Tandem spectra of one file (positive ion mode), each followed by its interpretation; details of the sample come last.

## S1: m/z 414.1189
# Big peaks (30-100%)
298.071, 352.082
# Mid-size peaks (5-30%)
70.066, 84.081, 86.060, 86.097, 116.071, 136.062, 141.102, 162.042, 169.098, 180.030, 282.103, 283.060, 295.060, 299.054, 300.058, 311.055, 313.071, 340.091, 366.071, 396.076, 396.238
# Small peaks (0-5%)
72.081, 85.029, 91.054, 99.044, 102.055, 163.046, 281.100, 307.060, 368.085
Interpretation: Tentative composition C21H20NO8+. RT = 485 s.
Peak formulas, by exact mass: 70.066 C4H8N+; 84.081 C5H10N+; 86.060 C4H8NO+; 86.097 C5H12N+; 91.054 C7H7+; 99.044 C5H7O2+; 102.055 C4H8NO2+; 116.071 C5H10NO2+; 180.030 C8H6NO4+; 283.060 C16H11O5+; 295.060 C17H11O5+; 298.071 C16H12NO5+; 299.054 C16H11O6+; 307.060 C18H11O5+; 311.055 C17H11O6+; 313.071 C17H13O6+; 352.082 C19H14NO6+ (C2H6O2 lost)

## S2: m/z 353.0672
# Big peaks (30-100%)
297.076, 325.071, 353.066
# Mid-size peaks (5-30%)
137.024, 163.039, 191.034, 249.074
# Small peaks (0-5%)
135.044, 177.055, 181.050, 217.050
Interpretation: Tentative composition C19H13O7+. Possibly formed in the source. RT = 502 s.
Peak formulas, by exact mass: 137.024 C7H5O3+; 163.039 C9H7O3+; 191.034 C10H7O4+; 297.076 C17H13O5+ (C2O2 lost); 325.071 C18H13O6+ (CO lost); 353.066 C19H13O7+ (precursor)

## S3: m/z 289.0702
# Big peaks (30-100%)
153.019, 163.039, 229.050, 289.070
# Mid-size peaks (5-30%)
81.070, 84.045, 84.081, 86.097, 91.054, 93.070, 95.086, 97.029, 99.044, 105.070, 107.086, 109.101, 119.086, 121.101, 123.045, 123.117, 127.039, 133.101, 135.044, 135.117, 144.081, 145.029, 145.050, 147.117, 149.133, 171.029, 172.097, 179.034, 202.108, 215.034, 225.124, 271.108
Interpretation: Losses from the precursor: C2H4O2 to 229.050. Fragments with one fitting formula: 172.097 C8H14NO3+, 171.029 C7H7O5+, 145.050 C6H9O4+, 133.101 C10H13+, 127.039 C6H7O3+, 123.045 C7H7O2+, 119.086 C9H11+, 107.086 C8H11+, 105.070 C8H9+, 99.044 C5H7O2+, 97.029 C5H5O2+, 95.086 C7H11+, 93.070 C7H9+, 91.054 C7H7+, 86.097 C5H12N+, 84.081 C5H10N+, 84.045 C4H6NO+, 81.070 C6H9+. RT = 502 s

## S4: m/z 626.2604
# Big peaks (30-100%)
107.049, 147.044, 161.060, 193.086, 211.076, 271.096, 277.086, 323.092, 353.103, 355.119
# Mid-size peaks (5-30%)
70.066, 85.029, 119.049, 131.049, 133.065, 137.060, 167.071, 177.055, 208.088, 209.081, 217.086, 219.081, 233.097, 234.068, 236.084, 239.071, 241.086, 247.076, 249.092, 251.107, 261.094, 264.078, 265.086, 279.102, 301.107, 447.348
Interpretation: Ranked ion formulas (unconfirmed): C33H40NO11+ (100% of fragment height). Under C33H40NO11+: fragment formulas: 355.119 C20H19O6+, 353.103 C20H17O6+, 323.092 C19H15O5+, 301.107 C17H17O5+, 279.102 C18H15O3+, 277.086 C18H13O3+, 271.096 C16H15O4+, 265.086 C17H13O3+, 251.107 C17H15O2+, 249.092 C17H13O2+, 247.076 C17H11O2+, 241.086 C15H13O3+, 239.071 C15H11O3+, 233.097 C17H13O+, 219.081 C16H11O+, 217.086 C13H13O3+, 211.076 C14H11O2+, 209.081 C11H13O4+, 193.086 C11H13O3+, 177.055 C10H9O3+, 167.071 C9H11O3+, 161.060 C10H9O2+, 147.044 C9H7O2+, 137.060 C8H9O2+, 133.065 C9H9O+, 131.049 C9H7O+, 119.049 C8H7O+, 107.049 C7H7O+, 85.029 C4H5O2+. RT = 503 s

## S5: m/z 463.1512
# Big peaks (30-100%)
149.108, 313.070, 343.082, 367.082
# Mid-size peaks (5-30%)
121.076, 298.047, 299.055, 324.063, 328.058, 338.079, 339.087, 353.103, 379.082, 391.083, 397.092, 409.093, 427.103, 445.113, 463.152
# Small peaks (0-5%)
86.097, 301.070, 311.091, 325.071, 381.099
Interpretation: Fragments with one fitting formula: 149.108 C9H13N2+, 121.076 C7H9N2+. RT = 509 s

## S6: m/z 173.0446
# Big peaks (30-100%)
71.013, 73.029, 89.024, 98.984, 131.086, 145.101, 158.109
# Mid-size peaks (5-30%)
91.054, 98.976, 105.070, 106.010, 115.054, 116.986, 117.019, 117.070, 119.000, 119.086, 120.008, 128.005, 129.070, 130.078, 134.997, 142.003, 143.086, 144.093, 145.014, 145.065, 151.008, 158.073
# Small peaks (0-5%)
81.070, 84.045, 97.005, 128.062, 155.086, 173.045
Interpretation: Tentative composition C7H9O5+. RT = 511 s

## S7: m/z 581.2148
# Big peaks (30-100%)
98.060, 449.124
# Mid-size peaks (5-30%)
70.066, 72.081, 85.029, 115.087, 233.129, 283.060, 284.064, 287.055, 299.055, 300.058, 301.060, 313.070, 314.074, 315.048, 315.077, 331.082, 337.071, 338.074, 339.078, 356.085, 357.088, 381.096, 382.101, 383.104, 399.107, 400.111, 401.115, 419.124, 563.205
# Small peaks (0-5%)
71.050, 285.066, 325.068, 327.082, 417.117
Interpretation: Tentative composition C28H35O13+. What was isolated is the M+2 isotope of that ion. RT = 511 s

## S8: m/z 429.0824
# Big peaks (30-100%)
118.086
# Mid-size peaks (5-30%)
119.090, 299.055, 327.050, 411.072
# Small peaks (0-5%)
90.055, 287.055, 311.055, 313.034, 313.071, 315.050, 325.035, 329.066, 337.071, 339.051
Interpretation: The ion is C21H17O10+. This ion alone may not settle the call. Much of the strong signal is not assigned to this ion. RT = 518 s

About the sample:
Study organism: Solanum lycopersicum
MS platform: Q Exactive
Method: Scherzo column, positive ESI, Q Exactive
Material: soil
Extract: methanol-water (1:1)
Dataset: Tomato Endophyte Positive Mode
